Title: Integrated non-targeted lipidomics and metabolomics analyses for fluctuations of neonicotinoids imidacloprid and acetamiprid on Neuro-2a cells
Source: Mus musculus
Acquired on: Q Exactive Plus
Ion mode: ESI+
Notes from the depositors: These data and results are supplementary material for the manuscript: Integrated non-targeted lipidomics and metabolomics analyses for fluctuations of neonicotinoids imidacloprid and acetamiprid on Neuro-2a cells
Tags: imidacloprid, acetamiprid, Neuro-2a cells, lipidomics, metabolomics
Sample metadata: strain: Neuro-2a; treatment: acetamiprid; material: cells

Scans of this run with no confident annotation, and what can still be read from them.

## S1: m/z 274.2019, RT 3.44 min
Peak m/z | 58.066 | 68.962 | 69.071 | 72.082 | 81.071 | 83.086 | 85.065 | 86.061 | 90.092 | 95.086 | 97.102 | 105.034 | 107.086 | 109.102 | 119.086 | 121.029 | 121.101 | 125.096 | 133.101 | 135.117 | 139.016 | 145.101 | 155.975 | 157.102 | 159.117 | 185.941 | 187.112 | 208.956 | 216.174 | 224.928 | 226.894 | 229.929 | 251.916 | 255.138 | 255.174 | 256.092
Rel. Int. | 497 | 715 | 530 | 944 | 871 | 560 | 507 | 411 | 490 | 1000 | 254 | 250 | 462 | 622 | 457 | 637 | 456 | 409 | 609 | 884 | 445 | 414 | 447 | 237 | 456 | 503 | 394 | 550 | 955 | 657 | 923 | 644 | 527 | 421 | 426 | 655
ann | C3H8N+ | - | C5H9+ | C4H10N+ | C6H9+ | C6H11+ | C5H9O+ | C4H8NO+ | C4H12NO+ | C7H11+ | C7H13+ | C7H5O+ | C8H11+ | C8H13+ | C9H11+ | C7H5O2+ | C9H13+ | C8H13O+ | C10H13+ | C10H15+ | - | C11H13+ | - | C12H13+ | C12H15+ | - | - | - | - | - | - | - | - | - | - | -
What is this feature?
Best ion formula, uncertain: C14H28NO4+.

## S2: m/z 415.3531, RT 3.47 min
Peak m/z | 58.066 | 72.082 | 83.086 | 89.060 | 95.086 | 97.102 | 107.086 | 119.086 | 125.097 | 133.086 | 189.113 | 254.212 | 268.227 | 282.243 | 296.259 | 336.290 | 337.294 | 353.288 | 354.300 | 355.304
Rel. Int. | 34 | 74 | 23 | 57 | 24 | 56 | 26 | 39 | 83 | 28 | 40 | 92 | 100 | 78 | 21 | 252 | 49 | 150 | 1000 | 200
ann | - | C4H10N+ | - | - | - | C7H13+ | - | - | C8H13O+ | - | - | C15H28NO2+ | C16H30NO2+ | C17H32NO2+ | - | C21H38NO2+ (loss of C2H9NO2) | - | - | C21H40NO3+ (loss of C2H7NO) | -
What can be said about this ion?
C23H47N2O4+; most likely C23H46N2O4 as [M+H]+. No structure assigned.
Ranked candidates for C23H46N2O4 [M+H]+: 0.18 C[N+](C)([O-])CCCNC(=O)CCCCCCCCCCCCCCCCC(=O)O (in silico); 0.82 something else

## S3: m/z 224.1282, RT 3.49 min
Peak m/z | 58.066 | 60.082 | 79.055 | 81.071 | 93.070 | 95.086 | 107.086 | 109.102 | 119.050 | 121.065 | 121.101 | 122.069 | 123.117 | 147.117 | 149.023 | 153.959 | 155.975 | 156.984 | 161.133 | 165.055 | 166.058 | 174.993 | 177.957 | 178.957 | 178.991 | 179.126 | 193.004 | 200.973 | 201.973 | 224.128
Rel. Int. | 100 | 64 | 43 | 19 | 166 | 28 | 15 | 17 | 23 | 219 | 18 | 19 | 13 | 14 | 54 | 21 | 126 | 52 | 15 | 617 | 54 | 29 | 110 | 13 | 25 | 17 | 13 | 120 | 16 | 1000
ann | C3H8N+ | C3H10N+ | C6H7+ | - | C7H9+ | C7H11+ | - | - | - | C8H9O+ | - | - | - | - | - | - | - | - | - | C9H9O3+ (loss of C3H9N) | - | - | - | - | - | - | - | - | - | C12H18NO3+ precursor
Annotation?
Best ion formula, uncertain: C12H18NO3+.

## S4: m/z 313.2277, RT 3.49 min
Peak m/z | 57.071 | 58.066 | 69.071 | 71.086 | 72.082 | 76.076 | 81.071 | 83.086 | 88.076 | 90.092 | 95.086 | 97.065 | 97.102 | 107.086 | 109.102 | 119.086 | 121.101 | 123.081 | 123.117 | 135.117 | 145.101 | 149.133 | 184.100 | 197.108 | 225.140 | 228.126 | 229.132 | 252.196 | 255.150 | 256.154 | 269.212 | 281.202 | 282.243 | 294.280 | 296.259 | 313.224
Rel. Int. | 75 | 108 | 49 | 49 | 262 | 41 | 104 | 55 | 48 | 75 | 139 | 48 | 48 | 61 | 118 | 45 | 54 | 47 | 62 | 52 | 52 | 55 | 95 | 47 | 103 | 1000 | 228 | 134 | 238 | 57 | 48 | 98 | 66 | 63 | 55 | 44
ann | C4H9+ | C3H8N+ | C5H9+ | C5H11+ | C4H10N+ | C3H10NO+ | C6H9+ | C6H11+ | C4H10NO+ | C4H12NO+ | C7H11+ | C6H9O+ | C7H13+ | C8H11+ | C8H13+ | C9H11+ | C9H13+ | C8H11O+ | C9H15+ | C10H15+ | C11H13+ | C11H17+ | - | C13H13N2+ | C15H17N2+ (loss of C5H12O) | C14H16N2O+• | - | - | C16H19N2O+ (loss of C4H10) | - | - | C19H25N2+ (loss of CH4O) | - | - | - | -
What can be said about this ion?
Best ion formula, uncertain: C20H29N2O+.

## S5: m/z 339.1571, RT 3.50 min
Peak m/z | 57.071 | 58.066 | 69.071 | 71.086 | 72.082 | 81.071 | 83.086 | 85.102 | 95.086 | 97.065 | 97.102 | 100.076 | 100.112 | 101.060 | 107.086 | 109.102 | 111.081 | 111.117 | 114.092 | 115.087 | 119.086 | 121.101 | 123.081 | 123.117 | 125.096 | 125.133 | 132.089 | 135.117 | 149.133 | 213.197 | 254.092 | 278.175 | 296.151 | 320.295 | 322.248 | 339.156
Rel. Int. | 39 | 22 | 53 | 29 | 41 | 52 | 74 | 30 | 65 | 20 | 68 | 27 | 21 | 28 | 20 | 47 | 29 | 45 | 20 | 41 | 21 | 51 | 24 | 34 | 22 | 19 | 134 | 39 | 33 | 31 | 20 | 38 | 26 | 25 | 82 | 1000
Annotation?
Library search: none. No formula scored well. Fragments with one fitting formula: 149.133 C11H17+, 135.117 C10H15+, 125.133 C9H17+, 123.117 C9H15+, 123.081 C8H11O+, 121.101 C9H13+, 119.086 C9H11+, 115.087 C5H11N2O+, 114.092 C6H12NO+, 111.117 C8H15+, 111.081 C7H11O+, 109.102 C8H13+, 107.086 C8H11+, 101.060 C5H9O2+, 100.112 C6H14N+, 100.076 C5H10NO+, 97.102 C7H13+, 97.065 C6H9O+, 95.086 C7H11+, 85.102 C6H13+, 83.086 C6H11+, 81.071 C6H9+, 72.082 C4H10N+, 71.086 C5H11+, 69.071 C5H9+, 58.066 C3H8N+, 57.071 C4H9+.

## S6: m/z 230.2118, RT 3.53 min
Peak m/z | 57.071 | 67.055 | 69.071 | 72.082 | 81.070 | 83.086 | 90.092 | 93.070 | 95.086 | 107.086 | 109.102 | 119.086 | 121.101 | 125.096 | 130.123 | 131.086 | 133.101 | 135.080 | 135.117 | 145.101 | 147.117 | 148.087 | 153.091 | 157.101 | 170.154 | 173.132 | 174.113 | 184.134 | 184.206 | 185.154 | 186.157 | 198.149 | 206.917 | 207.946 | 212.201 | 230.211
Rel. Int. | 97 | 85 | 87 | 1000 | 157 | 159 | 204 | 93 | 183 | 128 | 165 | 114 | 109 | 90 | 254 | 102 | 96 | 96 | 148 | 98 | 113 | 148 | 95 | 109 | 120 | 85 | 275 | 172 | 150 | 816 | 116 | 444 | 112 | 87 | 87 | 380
ann | C4H9+ | C5H7+ | C5H9+ | C4H10N+ | C6H9+ | C6H11+ | C4H12NO+ | C7H9+ | C7H11+ | C8H11+ | C8H13+ | C9H11+ | C9H13+ | C8H13O+ | C7H16NO+ | - | - | - | C10H15+ (loss of C3H13NO2) | - | - | - | - | - | C10H20NO+ (loss of C3H8O) | - | - | - | C12H26N+ (loss of CH2O2) | C11H21O2+ (loss of C2H7N) | - | - | - | - | C13H26NO+ (loss of H2O) | C13H28NO2+ precursor
Identity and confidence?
C13H28NO2+; most likely C13H27NO2 as [M+H]+. No structure assigned.

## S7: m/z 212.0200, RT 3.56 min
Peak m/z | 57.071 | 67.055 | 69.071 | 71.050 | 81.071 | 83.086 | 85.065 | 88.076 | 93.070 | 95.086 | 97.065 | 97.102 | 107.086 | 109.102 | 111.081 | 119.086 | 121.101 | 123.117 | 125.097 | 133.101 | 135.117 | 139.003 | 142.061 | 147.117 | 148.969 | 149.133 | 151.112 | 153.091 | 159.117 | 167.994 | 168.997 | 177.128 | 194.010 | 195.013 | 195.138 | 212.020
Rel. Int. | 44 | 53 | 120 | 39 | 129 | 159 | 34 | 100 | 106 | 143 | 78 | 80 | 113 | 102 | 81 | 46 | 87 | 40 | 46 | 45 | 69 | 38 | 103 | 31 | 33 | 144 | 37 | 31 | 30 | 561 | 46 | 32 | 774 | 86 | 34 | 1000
ann | - | C5H7+ | - | C4H7O+ | C6H9+ | - | - | - | C7H9+ | - | - | - | - | - | - | - | - | - | - | - | - | - | - | - | - | - | - | - | - | C7H6NS2+ (loss of C2H4O) | - | - | C9H8NS2+ (loss of H2O) | - | - | C9H10NOS2+ precursor
Annotation?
Best ion formula, uncertain: C9H10NOS2+.
Ranked candidates for C9H9NOS2 [M+H]+: 0.39 2-(1,3-benzothiazol-2-ylsulfanyl)ethanol, OCCSc1nc2ccccc2s1; 0.61 something else

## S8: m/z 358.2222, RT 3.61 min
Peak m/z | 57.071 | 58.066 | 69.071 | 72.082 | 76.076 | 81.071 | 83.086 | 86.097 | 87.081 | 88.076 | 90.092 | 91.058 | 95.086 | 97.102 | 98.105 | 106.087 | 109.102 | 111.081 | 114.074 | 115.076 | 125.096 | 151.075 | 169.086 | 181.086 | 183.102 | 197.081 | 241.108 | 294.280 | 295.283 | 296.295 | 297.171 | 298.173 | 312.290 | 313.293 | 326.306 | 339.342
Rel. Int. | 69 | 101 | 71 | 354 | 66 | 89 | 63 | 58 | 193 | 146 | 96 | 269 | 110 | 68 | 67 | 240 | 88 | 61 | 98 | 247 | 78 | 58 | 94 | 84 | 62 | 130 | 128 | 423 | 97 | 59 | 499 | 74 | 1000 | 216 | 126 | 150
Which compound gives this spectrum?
Best ion formula, uncertain: C18H32NO6+.

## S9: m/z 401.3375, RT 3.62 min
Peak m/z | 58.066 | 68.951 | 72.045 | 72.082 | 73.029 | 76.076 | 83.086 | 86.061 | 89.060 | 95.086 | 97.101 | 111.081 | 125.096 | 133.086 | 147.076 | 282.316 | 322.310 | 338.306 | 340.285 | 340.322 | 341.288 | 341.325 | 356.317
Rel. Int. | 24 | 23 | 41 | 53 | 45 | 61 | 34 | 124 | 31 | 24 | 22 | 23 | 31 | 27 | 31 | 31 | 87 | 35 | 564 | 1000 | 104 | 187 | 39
ann | - | - | C3H6NO+ | C4H10N+ | C3H5O2+ | C3H10NO+ | - | C4H8NO+ | - | - | - | - | - | - | - | - | C21H40NO+ (loss of CH5NO3) | - | C20H38NO3+ (loss of C2H7NO) | C21H42NO2+ (loss of CH3NO2) | - | - | -
What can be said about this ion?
Best ion formula, uncertain: C22H45N2O4+.

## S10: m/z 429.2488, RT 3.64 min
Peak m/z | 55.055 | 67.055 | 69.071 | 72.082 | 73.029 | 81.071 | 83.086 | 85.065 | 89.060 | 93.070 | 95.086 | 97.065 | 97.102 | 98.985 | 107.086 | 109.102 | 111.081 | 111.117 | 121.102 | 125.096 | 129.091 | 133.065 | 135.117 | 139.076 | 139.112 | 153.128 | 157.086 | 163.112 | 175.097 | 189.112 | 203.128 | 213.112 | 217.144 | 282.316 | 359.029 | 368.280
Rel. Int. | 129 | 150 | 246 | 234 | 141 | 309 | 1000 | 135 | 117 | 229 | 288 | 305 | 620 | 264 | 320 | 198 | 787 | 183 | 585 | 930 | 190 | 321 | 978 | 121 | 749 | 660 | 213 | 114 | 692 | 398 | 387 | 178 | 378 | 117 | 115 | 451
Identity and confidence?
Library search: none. No formula scored well. Fragments with one fitting formula: 157.086 C8H13O3+, 135.117 C10H15+, 129.091 C7H13O2+, 125.096 C8H13O+, 121.102 C9H13+, 111.117 C8H15+, 111.081 C7H11O+, 109.102 C8H13+, 107.086 C8H11+, 97.102 C7H13+, 97.065 C6H9O+, 95.086 C7H11+, 93.070 C7H9+, 89.060 C4H9O2+, 85.065 C5H9O+, 83.086 C6H11+, 81.071 C6H9+, 73.029 C3H5O2+, 72.082 C4H10N+, 69.071 C5H9+, 67.055 C5H7+, 55.055 C4H7+.

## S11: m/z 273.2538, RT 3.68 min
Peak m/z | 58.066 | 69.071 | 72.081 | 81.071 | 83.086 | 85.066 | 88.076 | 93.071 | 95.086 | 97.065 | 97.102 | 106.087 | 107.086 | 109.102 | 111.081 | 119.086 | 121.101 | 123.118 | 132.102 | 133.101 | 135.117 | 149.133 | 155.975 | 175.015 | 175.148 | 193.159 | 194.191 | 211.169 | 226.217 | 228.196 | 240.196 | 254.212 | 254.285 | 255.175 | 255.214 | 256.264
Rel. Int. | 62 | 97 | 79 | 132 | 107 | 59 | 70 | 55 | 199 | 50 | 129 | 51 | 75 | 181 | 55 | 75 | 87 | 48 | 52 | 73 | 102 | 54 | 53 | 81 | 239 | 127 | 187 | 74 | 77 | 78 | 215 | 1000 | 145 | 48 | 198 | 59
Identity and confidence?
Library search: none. Formula candidates: C15H33N2O2+, score 0.10. Fragments with one fitting formula: 132.102 C6H14NO2+, 109.102 C8H13+, 106.087 C4H12NO2+, 97.102 C7H13+, 88.076 C4H10NO+, 85.066 C5H9O+, 83.086 C6H11+, 72.081 C4H10N+, 69.071 C5H9+, 58.066 C3H8N+.

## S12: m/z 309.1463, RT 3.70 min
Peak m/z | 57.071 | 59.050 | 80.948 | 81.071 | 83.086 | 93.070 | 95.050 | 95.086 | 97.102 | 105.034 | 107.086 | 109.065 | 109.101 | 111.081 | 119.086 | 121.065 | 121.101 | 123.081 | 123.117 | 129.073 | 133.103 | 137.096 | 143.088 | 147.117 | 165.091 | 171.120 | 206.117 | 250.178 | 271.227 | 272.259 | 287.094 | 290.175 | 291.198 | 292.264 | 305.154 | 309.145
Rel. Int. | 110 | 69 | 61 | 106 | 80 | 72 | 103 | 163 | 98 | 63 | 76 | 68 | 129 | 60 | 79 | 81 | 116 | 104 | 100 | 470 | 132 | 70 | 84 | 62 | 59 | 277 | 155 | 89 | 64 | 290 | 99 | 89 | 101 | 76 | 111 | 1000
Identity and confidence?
Best ion formula, uncertain: C15H21N2O5+. The call may need more than this one scan.

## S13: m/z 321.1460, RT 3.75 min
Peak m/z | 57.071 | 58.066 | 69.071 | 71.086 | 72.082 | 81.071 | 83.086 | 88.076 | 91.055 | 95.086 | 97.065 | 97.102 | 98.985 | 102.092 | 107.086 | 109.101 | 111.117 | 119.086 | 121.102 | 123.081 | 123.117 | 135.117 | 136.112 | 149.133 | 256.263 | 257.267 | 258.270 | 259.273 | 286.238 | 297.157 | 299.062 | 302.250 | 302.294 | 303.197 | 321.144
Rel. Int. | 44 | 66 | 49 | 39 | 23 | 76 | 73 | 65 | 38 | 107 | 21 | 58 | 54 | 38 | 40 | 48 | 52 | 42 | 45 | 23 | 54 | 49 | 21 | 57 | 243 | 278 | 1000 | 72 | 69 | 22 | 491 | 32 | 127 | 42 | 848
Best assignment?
Best ion formula, uncertain: C16H26KO4+. Another ion of the same compound would help confirm this.

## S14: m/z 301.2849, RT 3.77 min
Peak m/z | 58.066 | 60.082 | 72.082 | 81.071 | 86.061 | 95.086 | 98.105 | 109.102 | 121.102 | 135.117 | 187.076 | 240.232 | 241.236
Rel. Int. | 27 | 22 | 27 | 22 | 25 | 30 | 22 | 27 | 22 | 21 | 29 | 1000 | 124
ann | - | - | - | - | - | - | - | - | - | - | - | C15H30NO+ (loss of C2H7NO) | -
What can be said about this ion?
[M+H]+ of C17H36N2O2; probably lauramidopropyl dimethylamine oxide, CCCCCCCCCCCC(=O)NCCC[N+](C)(C)[O-] or a near isomer. Likely class: Fatty Acyls.
Ranked candidates for C17H36N2O2 [M+H]+: 0.74 lauramidopropyl dimethylamine oxide, CCCCCCCCCCCC(=O)NCCC[N+](C)(C)[O-]; 0.26 something else

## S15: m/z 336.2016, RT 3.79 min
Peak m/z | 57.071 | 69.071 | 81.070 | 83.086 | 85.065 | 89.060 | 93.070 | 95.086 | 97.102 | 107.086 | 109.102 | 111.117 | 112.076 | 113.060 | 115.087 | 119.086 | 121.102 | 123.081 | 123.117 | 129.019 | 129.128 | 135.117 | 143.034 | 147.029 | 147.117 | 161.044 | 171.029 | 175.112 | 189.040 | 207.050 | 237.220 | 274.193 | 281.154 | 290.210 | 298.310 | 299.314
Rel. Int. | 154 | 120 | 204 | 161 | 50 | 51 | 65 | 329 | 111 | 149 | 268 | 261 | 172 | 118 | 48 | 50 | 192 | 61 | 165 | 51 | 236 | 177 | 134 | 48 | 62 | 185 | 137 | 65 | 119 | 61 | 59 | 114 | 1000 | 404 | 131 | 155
ann | C4H9+ | C5H9+ | C6H9+ | C6H11+ | C5H9O+ | C4H9O2+ | C7H9+ | C7H11+ | C7H13+ | C8H11+ | C8H13+ | C8H15+ | C6H10NO+ | C6H9O2+ | - | C9H11+ | C9H13+ | C8H11O+ | C9H15+ | C5H5O4+ | C8H17O+ | C10H15+ | C6H7O4+ | C5H7O5+ | C11H15+ | C6H9O5+ | C7H7O5+ | C12H15O+ | - | C7H11O7+ | - | - | - | - | - | -
Identity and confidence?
Best ion formula, uncertain: C15H30NO7+. The call may need more than this one scan.

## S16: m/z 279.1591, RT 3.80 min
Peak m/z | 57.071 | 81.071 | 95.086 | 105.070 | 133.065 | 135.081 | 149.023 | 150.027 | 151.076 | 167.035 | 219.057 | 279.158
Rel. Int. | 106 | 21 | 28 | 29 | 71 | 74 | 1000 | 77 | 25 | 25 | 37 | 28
ann | C4H9+ | - | - | - | C9H9O+ | C9H11O+ | C8H5O3+ | - | - | - | - | C16H23O4+ precursor
Identity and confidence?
[M+H]+ of C16H22O4; a weak lead is Dibutyl phthalate, CCCCOC(=O)c1ccccc1C(=O)OCCCC or something close to it.
Ranked candidates for C16H22O4 [M+H]+: 0.65 Dibutyl phthalate, CCCCOC(=O)c1ccccc1C(=O)OCCCC; 0.08 Diisobutyl phthalate, CC(C)COC(=O)c1ccccc1C(=O)OCC(C)C; 0.27 something else
